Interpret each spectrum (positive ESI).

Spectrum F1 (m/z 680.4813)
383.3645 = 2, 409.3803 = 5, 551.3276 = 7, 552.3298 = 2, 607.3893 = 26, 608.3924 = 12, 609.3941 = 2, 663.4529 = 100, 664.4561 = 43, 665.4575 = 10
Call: [M+NH4]+ of C42H63O4P; best candidate, uncertain: Tris(2,4-di-tert-butylphenyl)phosphate, CC(C)(C)c1ccc(OP(=O)(Oc2ccc(C(C)(C)C)cc2C(C)(C)C)Oc2ccc(C(C)(C)C)cc2C(C)(C)C)c(C(C)(C)C)c1. Confidence 0.67. Eluted at 19.6 min.
Candidates for C42H63O4P [M+NH4]+, with the chance of each: 67% Tris(2,4-di-tert-butylphenyl)phosphate, CC(C)(C)c1ccc(OP(=O)(Oc2ccc(C(C)(C)C)cc2C(C)(C)C)Oc2ccc(C(C)(C)C)cc2C(C)(C)C)c(C(C)(C)C)c1; 33% not listed
Peak assignments: 409.3803: C30H49+; 551.3276: C34H48O4P+; 607.3893: C38H56O4P+ loss of C4H11N; 663.4529: C42H64O4P+ loss of NH3

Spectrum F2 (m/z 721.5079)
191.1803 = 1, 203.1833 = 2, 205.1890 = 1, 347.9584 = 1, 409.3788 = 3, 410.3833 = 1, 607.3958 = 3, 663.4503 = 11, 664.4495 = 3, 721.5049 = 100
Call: Tentative composition C44H70N2O4P+. This ion alone may not settle the call. Confidence 0.60. Eluted at 19.6 min.
Peak assignments: 191.1803: C14H23+; 663.4503: C42H64O4P+ loss of C2H6N2; 664.4495: C41H63NO4P+ loss of C3H7N; 721.5049: C44H70N2O4P+ (precursor)

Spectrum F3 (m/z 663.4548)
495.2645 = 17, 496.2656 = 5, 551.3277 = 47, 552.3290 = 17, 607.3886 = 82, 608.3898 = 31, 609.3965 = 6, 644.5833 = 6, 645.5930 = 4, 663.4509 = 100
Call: [M+H]+ of C42H63O4P, probably Tris(2,4-di-tert-butylphenyl)phosphate, CC(C)(C)c1ccc(OP(=O)(Oc2ccc(C(C)(C)C)cc2C(C)(C)C)Oc2ccc(C(C)(C)C)cc2C(C)(C)C)c(C(C)(C)C)c1. Likely class: Organic phosphoric acids and derivatives. Confidence 0.88. Eluted at 19.6 min.
Candidates for C42H63O4P [M+H]+, with the chance of each: 88% Tris(2,4-di-tert-butylphenyl)phosphate, CC(C)(C)c1ccc(OP(=O)(Oc2ccc(C(C)(C)C)cc2C(C)(C)C)Oc2ccc(C(C)(C)C)cc2C(C)(C)C)c(C(C)(C)C)c1; 12% not listed
Peak assignments: 495.2645: C30H40O4P+; 551.3277: C34H48O4P+; 607.3886: C38H56O4P+ loss of C4H8; 663.4509: C42H64O4P+ (precursor)

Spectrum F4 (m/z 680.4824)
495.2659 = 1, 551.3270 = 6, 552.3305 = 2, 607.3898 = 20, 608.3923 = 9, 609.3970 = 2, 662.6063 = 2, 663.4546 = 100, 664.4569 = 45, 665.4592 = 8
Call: [M+NH4]+ of C42H63O4P; best candidate, uncertain: Tris(2,4-di-tert-butylphenyl)phosphate, CC(C)(C)c1ccc(OP(=O)(Oc2ccc(C(C)(C)C)cc2C(C)(C)C)Oc2ccc(C(C)(C)C)cc2C(C)(C)C)c(C(C)(C)C)c1. Confidence 0.67. Eluted at 19.6 min.
Candidates for C42H63O4P [M+NH4]+, with the chance of each: 67% Tris(2,4-di-tert-butylphenyl)phosphate, CC(C)(C)c1ccc(OP(=O)(Oc2ccc(C(C)(C)C)cc2C(C)(C)C)Oc2ccc(C(C)(C)C)cc2C(C)(C)C)c(C(C)(C)C)c1; 33% not listed
Peak assignments: 551.3270: C34H48O4P+; 607.3898: C38H56O4P+ loss of C4H11N; 663.4546: C42H64O4P+ loss of NH3

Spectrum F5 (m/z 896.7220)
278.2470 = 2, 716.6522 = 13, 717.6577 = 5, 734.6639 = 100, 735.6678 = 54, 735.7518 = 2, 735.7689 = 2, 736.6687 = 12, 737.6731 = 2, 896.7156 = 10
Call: Precursor loses C6H10O5 to 734.6639, C6H12O6 to 716.6522. Formula: undetermined. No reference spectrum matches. Eluted at 19.7 min.

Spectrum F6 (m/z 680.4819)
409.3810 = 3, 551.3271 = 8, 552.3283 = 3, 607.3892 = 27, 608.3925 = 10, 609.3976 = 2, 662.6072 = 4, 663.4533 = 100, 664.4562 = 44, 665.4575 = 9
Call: [M+NH4]+ of C42H63O4P; best candidate, uncertain: Tris(2,4-di-tert-butylphenyl)phosphate, CC(C)(C)c1ccc(OP(=O)(Oc2ccc(C(C)(C)C)cc2C(C)(C)C)Oc2ccc(C(C)(C)C)cc2C(C)(C)C)c(C(C)(C)C)c1. Confidence 0.67. Eluted at 19.7 min.
Candidates for C42H63O4P [M+NH4]+, with the chance of each: 67% Tris(2,4-di-tert-butylphenyl)phosphate, CC(C)(C)c1ccc(OP(=O)(Oc2ccc(C(C)(C)C)cc2C(C)(C)C)Oc2ccc(C(C)(C)C)cc2C(C)(C)C)c(C(C)(C)C)c1; 33% not listed
Peak assignments: 551.3271: C34H48O4P+; 607.3892: C38H56O4P+ loss of C4H11N; 663.4533: C42H64O4P+ loss of NH3

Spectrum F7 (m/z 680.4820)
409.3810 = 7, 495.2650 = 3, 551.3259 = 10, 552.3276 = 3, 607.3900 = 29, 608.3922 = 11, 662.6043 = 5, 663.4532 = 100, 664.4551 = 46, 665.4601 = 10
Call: Tentative composition C42H67NO4P+. Confidence 0.67. Eluted at 19.7 min.
Peak assignments: 409.3810: C30H49+; 551.3259: C34H48O4P+; 607.3900: C38H56O4P+ loss of C4H11N; 663.4532: C42H64O4P+ loss of NH3

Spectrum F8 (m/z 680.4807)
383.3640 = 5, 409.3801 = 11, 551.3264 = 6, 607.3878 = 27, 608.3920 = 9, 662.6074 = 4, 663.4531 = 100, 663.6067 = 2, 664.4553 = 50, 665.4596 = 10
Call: Tentative composition C42H67NO4P+. This scan alone may not settle the call. Confidence 0.74. Eluted at 19.7 min.
Peak assignments: 383.3640: C28H47+; 409.3801: C30H49+; 551.3264: C34H48O4P+; 607.3878: C38H56O4P+ loss of C4H11N; 663.4531: C42H64O4P+ loss of NH3

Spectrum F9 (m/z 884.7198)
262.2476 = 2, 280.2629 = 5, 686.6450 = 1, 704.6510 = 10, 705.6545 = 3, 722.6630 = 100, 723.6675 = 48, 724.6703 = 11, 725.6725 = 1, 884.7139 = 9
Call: Precursor loses C6H10O5 to 722.6630, C6H12O6 to 704.6510. Formula: undetermined. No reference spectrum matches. Eluted at 19.8 min.

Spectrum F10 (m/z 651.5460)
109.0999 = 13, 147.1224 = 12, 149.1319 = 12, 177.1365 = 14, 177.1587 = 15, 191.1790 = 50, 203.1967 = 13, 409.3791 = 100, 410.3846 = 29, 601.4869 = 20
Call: Tentative formulas, best first: C42H71N2O3+ (score 0.25, explains 87%). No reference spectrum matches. Eluted at 19.9 min.

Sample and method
Acquired on: Maxis II q-TOF
Preparation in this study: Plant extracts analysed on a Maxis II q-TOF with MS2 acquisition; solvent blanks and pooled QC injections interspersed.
Sample metadata: run type: pooled QC
Project: Various plant parts
